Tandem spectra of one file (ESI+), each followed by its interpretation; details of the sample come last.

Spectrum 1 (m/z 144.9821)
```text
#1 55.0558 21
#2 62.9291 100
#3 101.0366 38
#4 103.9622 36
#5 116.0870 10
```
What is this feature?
Tentative composition C2H7ClO3P+. Some main peaks are unassigned, so the spectrum may be mixed. Eluted at 2.0 min.

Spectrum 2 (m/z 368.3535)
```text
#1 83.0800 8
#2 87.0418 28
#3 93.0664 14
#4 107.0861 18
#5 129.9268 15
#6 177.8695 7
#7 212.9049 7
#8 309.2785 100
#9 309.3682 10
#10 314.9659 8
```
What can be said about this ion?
Tentative composition C23H46NO2+. Eluted at 2.1 min.
Peak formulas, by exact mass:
- 309.2785 C20H37O2+
- 107.0861 C8H11+

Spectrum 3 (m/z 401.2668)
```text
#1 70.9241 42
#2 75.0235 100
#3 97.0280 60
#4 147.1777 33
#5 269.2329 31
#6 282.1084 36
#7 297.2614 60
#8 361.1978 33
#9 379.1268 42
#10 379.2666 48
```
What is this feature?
Composition C23H38NaO4+; not identified further. Another ion of the same compound would help confirm this. Eluted at 2.1 min.

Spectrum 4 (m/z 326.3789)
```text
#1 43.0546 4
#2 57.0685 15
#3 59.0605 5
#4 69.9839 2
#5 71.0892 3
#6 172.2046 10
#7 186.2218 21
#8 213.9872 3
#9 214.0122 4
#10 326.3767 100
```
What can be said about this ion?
Composition C22H48N+; not identified further. Eluted at 2.1 min.

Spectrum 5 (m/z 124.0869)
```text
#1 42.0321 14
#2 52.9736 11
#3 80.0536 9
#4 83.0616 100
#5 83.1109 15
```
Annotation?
Tentative composition C6H10N3+. Eluted at 2.1 min.

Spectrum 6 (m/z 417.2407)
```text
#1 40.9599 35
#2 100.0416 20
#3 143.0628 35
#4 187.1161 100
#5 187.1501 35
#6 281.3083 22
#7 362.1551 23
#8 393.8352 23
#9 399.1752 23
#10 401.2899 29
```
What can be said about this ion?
Tentative composition C23H38KO4+. Another ion of the same compound would help confirm this. Some main peaks are unassigned, so the spectrum may be mixed. Eluted at 2.1 min.

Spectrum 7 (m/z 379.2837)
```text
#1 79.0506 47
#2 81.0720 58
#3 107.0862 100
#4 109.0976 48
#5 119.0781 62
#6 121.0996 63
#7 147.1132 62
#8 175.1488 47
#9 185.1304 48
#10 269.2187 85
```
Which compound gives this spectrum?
Tentative composition C23H39O4+. Another ion of the same compound would help confirm this. Some main peaks are unassigned, so the spectrum may be mixed. Eluted at 2.1 min.

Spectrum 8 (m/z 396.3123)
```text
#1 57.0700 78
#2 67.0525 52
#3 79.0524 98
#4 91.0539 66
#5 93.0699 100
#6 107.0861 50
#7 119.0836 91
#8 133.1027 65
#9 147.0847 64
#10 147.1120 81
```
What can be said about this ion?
Composition C23H42NO4+; not identified further. Some main peaks are unassigned, so the spectrum may be mixed. Eluted at 2.1 min.

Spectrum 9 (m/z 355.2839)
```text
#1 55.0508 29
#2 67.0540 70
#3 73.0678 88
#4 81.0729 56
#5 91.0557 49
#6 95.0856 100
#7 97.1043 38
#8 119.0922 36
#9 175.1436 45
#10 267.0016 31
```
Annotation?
Composition C21H39O4+; not identified further. Some main peaks are unassigned, so the spectrum may be mixed. Eluted at 2.2 min.

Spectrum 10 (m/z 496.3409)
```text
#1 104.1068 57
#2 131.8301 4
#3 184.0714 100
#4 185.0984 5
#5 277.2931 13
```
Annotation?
Composition C24H51NO7P+; not identified further. Eluted at 2.2 min.

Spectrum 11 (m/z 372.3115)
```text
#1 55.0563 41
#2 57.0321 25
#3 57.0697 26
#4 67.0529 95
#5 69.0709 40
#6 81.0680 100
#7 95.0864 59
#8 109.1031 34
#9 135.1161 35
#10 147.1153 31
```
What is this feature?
Composition C21H42NO4+; not identified further. Some main peaks are unassigned, so the spectrum may be mixed. Eluted at 2.2 min.

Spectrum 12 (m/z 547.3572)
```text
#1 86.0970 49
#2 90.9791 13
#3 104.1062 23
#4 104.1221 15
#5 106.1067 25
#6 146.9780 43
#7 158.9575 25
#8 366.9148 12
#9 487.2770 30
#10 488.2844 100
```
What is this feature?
Losses from the precursor: C3H9N to 488.2844. Low-mass fragments fit 104.1062 C5H14NO+, 86.0970 C5H12N+. No formula scored well. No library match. Eluted at 2.2 min.

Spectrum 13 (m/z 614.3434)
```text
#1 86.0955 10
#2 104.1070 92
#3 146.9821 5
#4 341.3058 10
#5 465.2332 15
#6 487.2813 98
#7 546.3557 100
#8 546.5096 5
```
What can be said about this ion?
Low-mass fragments fit 104.1070 C5H14NO+, 86.0955 C5H12N+. No formula scored well. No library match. Eluted at 2.3 min.

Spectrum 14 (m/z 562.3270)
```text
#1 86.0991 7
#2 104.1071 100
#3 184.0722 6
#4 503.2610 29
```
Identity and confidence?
Probably LPC 18:0, C26H54NO7P, as [M+K]+. Another ion of the same compound would help confirm this. Eluted at 2.3 min.
Peak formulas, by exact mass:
- 104.1071 C5H14NO+

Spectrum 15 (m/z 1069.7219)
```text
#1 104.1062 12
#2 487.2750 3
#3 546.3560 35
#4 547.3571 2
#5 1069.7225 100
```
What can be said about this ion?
Composition C52H108N2NaO14P2+; not identified further. Eluted at 2.3 min.

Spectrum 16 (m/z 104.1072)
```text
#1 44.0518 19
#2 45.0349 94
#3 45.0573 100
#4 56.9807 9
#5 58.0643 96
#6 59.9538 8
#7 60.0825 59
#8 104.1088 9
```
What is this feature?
Composition C5H14NO+; not identified further. Likely class: Organonitrogen compounds. A better scan would help confirm this. Eluted at 2.4 min.
Peak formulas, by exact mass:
- 58.0643 C3H8N+

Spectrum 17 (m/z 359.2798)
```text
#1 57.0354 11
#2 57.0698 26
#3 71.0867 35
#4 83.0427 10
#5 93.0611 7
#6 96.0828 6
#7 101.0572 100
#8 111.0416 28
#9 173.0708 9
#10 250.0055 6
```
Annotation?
Tentative composition C20H39O5+. A better scan would help confirm this. Some main peaks are unassigned, so the spectrum may be mixed. Eluted at 2.4 min.

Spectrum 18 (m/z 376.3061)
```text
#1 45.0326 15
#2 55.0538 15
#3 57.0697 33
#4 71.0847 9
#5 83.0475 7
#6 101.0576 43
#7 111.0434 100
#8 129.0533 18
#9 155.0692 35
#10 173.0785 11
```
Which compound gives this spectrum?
Low-mass fragments fit 71.0847 C5H11+, 57.0697 C4H9+, 55.0538 C4H7+, 45.0326 C2H5O+. No formula scored well. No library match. Eluted at 2.4 min.

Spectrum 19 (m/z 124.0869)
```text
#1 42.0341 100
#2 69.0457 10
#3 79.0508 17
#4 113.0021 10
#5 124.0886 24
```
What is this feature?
Ion C6H10N3+, likely [M+H]+ of C6H9N3; structure open. Eluted at 2.5 min.
Ranked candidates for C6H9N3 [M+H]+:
- benzene-1,3,5-triamine, Nc1cc(N)cc(N)c1 0.26
- none of these 0.74
Peak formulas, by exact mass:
- 69.0457 C3H5N2+
- 42.0341 C2H4N+

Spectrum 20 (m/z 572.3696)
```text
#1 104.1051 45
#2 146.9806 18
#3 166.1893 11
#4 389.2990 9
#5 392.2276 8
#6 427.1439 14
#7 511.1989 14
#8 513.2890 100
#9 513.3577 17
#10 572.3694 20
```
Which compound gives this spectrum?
Tentative composition C28H56NNaO7P+. Some main peaks are unassigned, so the spectrum may be mixed. Eluted at 2.5 min.

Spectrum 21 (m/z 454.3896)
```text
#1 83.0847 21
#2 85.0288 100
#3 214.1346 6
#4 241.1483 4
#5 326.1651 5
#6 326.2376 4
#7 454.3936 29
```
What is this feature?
Low-mass fragments fit 85.0288 C4H5O2+, 83.0847 C6H11+. Formula candidates: C27H52NO4+, score 0.42. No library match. Eluted at 2.5 min.

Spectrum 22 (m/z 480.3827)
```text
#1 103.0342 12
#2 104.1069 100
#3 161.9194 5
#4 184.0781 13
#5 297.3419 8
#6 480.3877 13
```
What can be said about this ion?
Ion C25H55NO5P+, likely [M+H]+ of C25H54NO5P; structure open. Eluted at 2.5 min.
Ranked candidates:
- 2-hydroxyicosyl 2-(trimethylazaniumyl)ethyl phosphate, CCCCCCCCCCCCCCCCCCC(O)COP(=O)([O-])OCC[N+](C)(C)C as [M+H]+ 0.34
- CCCCCCCCCCCCCCCCCCC(O)COP(=O)(O)OCC[N+](C)(C)C as [M]+ 0.03
- none of these 0.63
Peak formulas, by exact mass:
- 104.1069 C5H14NO+

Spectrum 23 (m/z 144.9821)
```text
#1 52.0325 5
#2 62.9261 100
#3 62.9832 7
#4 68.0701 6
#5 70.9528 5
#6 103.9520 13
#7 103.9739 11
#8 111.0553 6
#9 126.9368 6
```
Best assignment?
Likely inorganic or metal-containing ion. Eluted at 2.5 min.

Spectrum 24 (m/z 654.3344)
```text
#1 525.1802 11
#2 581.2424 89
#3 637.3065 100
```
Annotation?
Tentative composition C33H54NO8P2+. This spectrum alone may not be enough to confirm it. Eluted at 2.6 min.
Ranked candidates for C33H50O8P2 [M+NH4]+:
- CC(C)(C)c1ccc(OP2(=O)OCC3(CO2)COP(=O)(Oc2ccc(C(C)(C)C)cc2C(C)(C)C)OC3)c(C(C)(C)C)c1 0.30
- none of these 0.70
Peak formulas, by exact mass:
- 637.3065 C33H51O8P2+
- 581.2424 C29H43O8P2+
- 525.1802 C25H35O8P2+

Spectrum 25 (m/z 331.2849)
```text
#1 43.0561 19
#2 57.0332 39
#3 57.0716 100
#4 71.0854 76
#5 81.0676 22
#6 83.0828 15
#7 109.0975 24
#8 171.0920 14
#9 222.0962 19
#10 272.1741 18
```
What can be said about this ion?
Composition C19H39O4+; not identified further. Some main peaks are unassigned, so the spectrum may be mixed. Eluted at 2.6 min.

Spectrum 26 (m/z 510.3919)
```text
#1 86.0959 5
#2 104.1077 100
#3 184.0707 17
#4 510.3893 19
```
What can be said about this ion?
Ion C26H57NO6P+, likely [M+H]+ of C26H56NO6P; structure open. Likely class: Glycerophospholipids. Eluted at 2.7 min.
Peak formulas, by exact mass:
- 510.3893 precursor
- 104.1077 C5H14NO+
- 86.0959 C5H12N+

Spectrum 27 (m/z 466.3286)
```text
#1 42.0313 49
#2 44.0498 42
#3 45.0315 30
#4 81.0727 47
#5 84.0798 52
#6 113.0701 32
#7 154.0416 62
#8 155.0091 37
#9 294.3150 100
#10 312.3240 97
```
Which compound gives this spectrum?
A weak lead: LPE O-18:1, C23H48NO6P, [M+H]+. Eluted at 2.7 min.

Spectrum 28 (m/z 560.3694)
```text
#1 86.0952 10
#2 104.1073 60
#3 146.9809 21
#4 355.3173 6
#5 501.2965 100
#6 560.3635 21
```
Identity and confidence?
Ion C27H56NNaO7P+, likely [M+Na]+ of C27H56NO7P; structure open. Likely class: Glycerophospholipids. Eluted at 2.7 min.
Peak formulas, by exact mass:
- 560.3635 precursor
- 501.2965 C24H47NaO7P+
- 146.9809 C2H5NaO4P+
- 104.1073 C5H14NO+

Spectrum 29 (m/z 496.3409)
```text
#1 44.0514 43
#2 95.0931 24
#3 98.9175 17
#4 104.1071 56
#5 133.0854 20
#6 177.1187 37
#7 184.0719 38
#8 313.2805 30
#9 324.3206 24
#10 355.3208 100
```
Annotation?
Tentative composition C24H51NO7P+. Eluted at 2.9 min.

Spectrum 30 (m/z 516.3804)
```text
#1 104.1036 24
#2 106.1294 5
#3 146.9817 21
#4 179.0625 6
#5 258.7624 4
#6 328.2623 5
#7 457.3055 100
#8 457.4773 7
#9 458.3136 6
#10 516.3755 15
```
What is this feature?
Ion C26H56NNaO5P+, likely [M+Na]+ of C26H56NO5P; structure open. Another ion of the same compound would help confirm this. Eluted at 2.9 min.
Peak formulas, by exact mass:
- 516.3755 precursor
- 457.3055 C23H47NaO5P+
- 146.9817 C2H5NaO4P+

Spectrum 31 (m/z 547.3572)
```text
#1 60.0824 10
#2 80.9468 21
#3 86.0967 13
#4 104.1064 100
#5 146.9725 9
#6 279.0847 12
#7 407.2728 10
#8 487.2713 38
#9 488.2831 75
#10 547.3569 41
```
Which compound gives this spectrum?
Losses from the precursor: C3H9N to 488.2831. Low-mass fragments fit 104.1064 C5H14NO+, 86.0967 C5H12N+. No formula scored well. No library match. Eluted at 2.9 min.

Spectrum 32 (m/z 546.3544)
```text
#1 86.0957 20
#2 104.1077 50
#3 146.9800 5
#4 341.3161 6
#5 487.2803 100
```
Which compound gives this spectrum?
Probably LPC 18:0, C26H54NO7P, as [M+Na]+. Eluted at 2.9 min.
Peak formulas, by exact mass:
- 487.2803 C23H45NaO7P+
- 104.1077 C5H14NO+
- 86.0957 C5H12N+

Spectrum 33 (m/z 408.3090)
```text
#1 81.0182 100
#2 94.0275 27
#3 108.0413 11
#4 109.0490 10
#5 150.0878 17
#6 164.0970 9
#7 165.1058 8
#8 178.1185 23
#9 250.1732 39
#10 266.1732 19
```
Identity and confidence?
Low-mass fragments fit 109.0490 C3H9O4+. No formula scored well. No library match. Eluted at 2.9 min.

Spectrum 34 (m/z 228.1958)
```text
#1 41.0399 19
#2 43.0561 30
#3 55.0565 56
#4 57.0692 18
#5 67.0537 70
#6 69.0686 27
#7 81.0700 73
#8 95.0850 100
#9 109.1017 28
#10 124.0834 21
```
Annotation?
Tentative composition C13H26NO2+. A better scan would help confirm this. Eluted at 2.9 min.
Peak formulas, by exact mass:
- 109.1017 C8H13+
- 95.0850 C7H11+
- 81.0700 C6H9+
- 67.0537 C5H7+
- 57.0692 C4H9+

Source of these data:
Sample origin: Canis lupus familiaris
Method: LC-QTOF CSH column, positive mode, MS/MS
Material: duodenum contents (pooled)
Study: Metabolomics Workbench ST000328 - GNPS - Primary metabolites at different points along dog gastrointestinal tract (CSH chromatography)
Accession: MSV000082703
